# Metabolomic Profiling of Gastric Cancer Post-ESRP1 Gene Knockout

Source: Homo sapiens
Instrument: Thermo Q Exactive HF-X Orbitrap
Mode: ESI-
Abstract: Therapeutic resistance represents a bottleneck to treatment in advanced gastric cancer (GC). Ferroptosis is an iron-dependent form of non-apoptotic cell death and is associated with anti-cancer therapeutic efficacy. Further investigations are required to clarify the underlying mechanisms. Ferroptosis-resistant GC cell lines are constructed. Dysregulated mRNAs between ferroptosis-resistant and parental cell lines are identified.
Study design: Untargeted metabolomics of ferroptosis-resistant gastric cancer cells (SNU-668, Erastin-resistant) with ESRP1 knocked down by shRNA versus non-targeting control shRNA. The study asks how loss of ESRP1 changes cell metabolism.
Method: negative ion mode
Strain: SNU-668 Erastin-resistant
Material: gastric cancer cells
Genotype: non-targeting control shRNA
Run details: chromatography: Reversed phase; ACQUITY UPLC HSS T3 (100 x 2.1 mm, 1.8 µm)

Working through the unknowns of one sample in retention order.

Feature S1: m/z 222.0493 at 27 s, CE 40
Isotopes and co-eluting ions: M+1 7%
strong, >25%: 154.0612 [C6H8N3O2-]	154.9283
medium, 5-25%: 78.9578	93.0448 [C5H5N2-]	94.9239	96.9684	102.9550	136.9166	137.0348 [C6H5N2O2-]	155.0644
Which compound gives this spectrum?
[M-H+HCOONa]- of C6H9N3O2, probably histidine, NC(Cc1c[nH]cn1)C(=O)O. Class: Carboxylic acids and derivatives. This ion alone may not settle the call. Confidence 0.77.

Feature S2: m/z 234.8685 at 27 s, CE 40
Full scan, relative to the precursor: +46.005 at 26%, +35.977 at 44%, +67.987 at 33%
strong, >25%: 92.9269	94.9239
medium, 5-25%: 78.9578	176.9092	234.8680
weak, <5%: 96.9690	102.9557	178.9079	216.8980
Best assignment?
Likely inorganic or metal-containing ion. Confidence 0.80.

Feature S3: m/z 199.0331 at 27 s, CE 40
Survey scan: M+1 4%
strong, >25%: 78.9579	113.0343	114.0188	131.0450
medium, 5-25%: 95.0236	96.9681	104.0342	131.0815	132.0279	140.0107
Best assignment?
Likely inorganic or metal-containing ion. This scan alone may not settle the call. Confidence 0.78.

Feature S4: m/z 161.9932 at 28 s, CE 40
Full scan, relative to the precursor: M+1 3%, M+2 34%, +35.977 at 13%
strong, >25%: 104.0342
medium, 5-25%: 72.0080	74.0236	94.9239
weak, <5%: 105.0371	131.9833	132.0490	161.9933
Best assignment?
Tentative composition C2H6NNaO4P-. This ion alone may not settle the call. Some main peaks are unassigned, so the spectrum may be mixed.

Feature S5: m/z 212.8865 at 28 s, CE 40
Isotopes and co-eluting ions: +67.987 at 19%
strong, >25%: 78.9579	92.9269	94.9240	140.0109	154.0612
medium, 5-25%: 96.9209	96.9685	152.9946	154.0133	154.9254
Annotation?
Likely inorganic or metal-containing ion. This scan alone may not settle the call. Confidence 0.78.

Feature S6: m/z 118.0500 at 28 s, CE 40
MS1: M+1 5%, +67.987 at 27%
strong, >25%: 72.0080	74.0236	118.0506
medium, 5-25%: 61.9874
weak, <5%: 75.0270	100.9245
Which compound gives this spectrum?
Mass differences fit C2H6O to 72.0080. No confident formula. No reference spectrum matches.

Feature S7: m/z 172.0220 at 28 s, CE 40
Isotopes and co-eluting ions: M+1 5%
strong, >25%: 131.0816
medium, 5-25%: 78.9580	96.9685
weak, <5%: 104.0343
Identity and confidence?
Tentative composition C4H7NNaO5-. This ion alone may not settle the call. Some main peaks are unassigned, so the spectrum may be mixed.

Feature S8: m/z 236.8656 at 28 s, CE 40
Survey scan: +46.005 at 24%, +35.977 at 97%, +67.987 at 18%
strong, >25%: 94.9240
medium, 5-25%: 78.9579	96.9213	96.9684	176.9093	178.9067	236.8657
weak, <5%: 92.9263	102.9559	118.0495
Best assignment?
Likely inorganic or metal-containing ion. Confidence 0.80.
